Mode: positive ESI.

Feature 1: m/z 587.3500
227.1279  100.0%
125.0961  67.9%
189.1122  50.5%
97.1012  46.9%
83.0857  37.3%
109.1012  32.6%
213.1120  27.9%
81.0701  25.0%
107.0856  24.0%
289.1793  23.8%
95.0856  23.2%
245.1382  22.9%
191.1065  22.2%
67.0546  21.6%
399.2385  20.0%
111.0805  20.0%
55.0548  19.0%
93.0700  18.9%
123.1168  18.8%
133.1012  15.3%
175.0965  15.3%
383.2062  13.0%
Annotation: Low-mass fragments fit 123.1168 C9H15+, 111.0805 C7H11O+, 109.1012 C8H13+, 107.0856 C8H11+, 97.1012 C7H13+, 95.0856 C7H11+, 93.0700 C7H9+, 83.0857 C6H11+, 81.0701 C6H9+, 67.0546 C5H7+, 55.0548 C4H7+. No formula scored well. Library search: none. Observed at 5.0 min.

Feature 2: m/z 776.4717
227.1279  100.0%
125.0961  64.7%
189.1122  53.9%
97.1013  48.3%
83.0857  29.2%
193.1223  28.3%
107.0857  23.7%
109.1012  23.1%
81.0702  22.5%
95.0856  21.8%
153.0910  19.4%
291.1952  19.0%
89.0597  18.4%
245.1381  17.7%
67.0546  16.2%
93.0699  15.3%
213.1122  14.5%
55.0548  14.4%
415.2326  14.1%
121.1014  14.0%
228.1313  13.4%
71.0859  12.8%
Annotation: Low-mass fragments fit 109.1012 C8H13+, 107.0857 C8H11+, 97.1013 C7H13+, 95.0856 C7H11+, 93.0699 C7H9+, 89.0597 C4H9O2+, 83.0857 C6H11+, 81.0702 C6H9+, 71.0859 C5H11+, 67.0546 C5H7+, 55.0548 C4H7+. Often a marker: 89.0597 (polyethylene glycol unit); isomers are possible. No formula scored well. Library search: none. Observed at 5.2 min.

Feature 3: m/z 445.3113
445.3136  100.0% "C22H46NaO7+ (precursor)"
201.1484  41.8% "C11H21O3+"
227.1278  17.9% "C12H19O4+"
163.1118  13.3% "C11H15O+"
95.0856  9.9% "C7H11+"
57.0704  9.4% "C4H9+"
135.1168  9.3% "C10H15+"
107.0855  9.1% "C8H11+"
81.0700  8.6% "C6H9+"
409.2581  8.5%
202.1519  7.7%
125.0961  7.5%
109.1012  7.4% "C8H13+"
127.1118  7.4% "C8H15O+"
93.0699  6.5% "C7H9+"
283.1537  6.4%
71.0858  6.0% "C5H11+"
121.1012  5.9%
99.0805  5.5% "C6H11O+"
145.1012  5.2% "C11H13+"
67.0546  5.1% "C5H7+"
410.2625  4.9%
Annotation: Ion C22H46NaO7+, likely [M+Na]+ of C22H46O7; structure open. Another ion of the same compound would help confirm this. (p = 0.76). Observed at 5.2 min.

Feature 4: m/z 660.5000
89.0598  100.0%
133.0860  53.0%
71.0859  23.8% "C5H11+"
95.0856  22.0% "C7H11+"
107.0856  22.0% "C8H11+"
85.1013  21.7% "C6H13+"
57.0704  20.4% "C4H9+"
81.0700  18.3% "C6H9+"
109.1012  18.0% "C8H13+"
83.0856  16.1% "C6H11+"
125.0961  14.9%
97.1012  14.3% "C7H13+"
121.1012  14.0%
137.1326  13.7% "C10H17+"
177.1122  12.9%
119.0856  12.4% "C9H11+"
227.1281  12.3% "C12H19O4+"
93.0700  11.0% "C7H9+"
133.1008  10.8%
69.0702  10.3% "C5H9+"
163.1120  9.8% "C11H15O+"
87.0442  9.7% "C4H7O2+"
Annotation: Ion formula probably C34H71NNaO9+. Another ion of the same compound would help confirm this. (p = 0.74). Observed at 5.2 min.

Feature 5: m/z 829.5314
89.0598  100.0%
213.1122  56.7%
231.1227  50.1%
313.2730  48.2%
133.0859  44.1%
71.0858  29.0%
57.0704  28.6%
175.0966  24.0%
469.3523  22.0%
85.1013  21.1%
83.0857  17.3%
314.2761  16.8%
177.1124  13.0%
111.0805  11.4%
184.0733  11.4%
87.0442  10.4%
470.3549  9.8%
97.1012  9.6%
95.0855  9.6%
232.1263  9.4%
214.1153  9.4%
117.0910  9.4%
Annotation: Low-mass fragments fit 117.0910 C6H13O2+, 111.0805 C7H11O+, 97.1012 C7H13+, 95.0855 C7H11+, 89.0598 C4H9O2+, 87.0442 C4H7O2+, 85.1013 C6H13+, 83.0857 C6H11+, 71.0858 C5H11+, 57.0704 C4H9+. Often a marker: 89.0598 (polyethylene glycol unit); isomers are possible. No formula scored well. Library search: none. Observed at 5.3 min.

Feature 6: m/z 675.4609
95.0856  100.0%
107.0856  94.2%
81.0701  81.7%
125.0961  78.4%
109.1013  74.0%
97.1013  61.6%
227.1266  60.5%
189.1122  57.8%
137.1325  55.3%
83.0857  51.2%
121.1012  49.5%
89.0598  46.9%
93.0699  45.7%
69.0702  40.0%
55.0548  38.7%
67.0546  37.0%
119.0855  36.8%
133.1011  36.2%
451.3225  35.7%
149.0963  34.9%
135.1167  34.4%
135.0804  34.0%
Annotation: Low-mass fragments fit 149.0963 C10H13O+, 137.1325 C10H17+, 135.1167 C10H15+, 119.0855 C9H11+, 109.1013 C8H13+, 107.0856 C8H11+, 97.1013 C7H13+, 95.0856 C7H11+, 93.0699 C7H9+, 89.0598 C4H9O2+, 83.0857 C6H11+, 81.0701 C6H9+, 69.0702 C5H9+, 67.0546 C5H7+, 55.0548 C4H7+. Often a marker: 89.0598 (polyethylene glycol unit); isomers are possible. No formula scored well. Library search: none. Observed at 5.1 min.

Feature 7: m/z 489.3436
489.3407  100.0% "C26H49O8+ (precursor)"
93.0699  81.2% "C7H9+"
59.0496  36.6% "C3H7O+"
95.0855  27.7% "C7H11+"
81.0700  25.5% "C6H9+"
111.0805  24.6% "C7H11O+"
125.0961  24.1%
109.1012  19.6% "C8H13+"
127.1117  19.3% "C8H15O+"
107.0855  19.1% "C8H11+"
97.1012  18.8% "C7H13+"
83.0857  18.4% "C6H11+"
91.0543  15.2% "C7H7+"
69.0702  13.5% "C5H9+"
121.1011  12.9%
95.0492  12.2% "C6H7O+"
55.0548  12.1% "C4H7+"
227.1275  11.7% "C12H19O4+"
67.0546  11.1% "C5H7+"
453.3259  10.7%
71.0858  10.7% "C5H11+"
189.1123  10.1% "C9H17O4+"
Annotation: Ion formula probably C26H49O8+. Another ion of the same compound would help confirm this. (p = 0.52). Observed at 5.2 min.

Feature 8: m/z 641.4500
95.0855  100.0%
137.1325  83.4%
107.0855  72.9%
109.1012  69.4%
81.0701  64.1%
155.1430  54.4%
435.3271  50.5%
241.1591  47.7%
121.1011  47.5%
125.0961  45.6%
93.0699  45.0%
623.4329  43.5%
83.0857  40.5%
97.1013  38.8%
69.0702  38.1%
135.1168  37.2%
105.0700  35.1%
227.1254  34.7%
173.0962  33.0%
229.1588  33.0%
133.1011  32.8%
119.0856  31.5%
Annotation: Low-mass fragments fit 137.1325 C10H17+, 135.1168 C10H15+, 119.0856 C9H11+, 109.1012 C8H13+, 107.0855 C8H11+, 105.0700 C8H9+, 97.1013 C7H13+, 95.0855 C7H11+, 93.0699 C7H9+, 83.0857 C6H11+, 81.0701 C6H9+, 69.0702 C5H9+. No formula scored well. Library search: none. Observed at 5.2 min.

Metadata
Sample origin: Homo sapiens
Instrument: Q Exactive
Material: anal region
Method: C18 positive ESI, Q Exactive
Clinical group: healthy
Extract: ethanol-water (9:1)
Title: Amerindians UrbanizationGradient
Tags: feces, urine, skin, urban
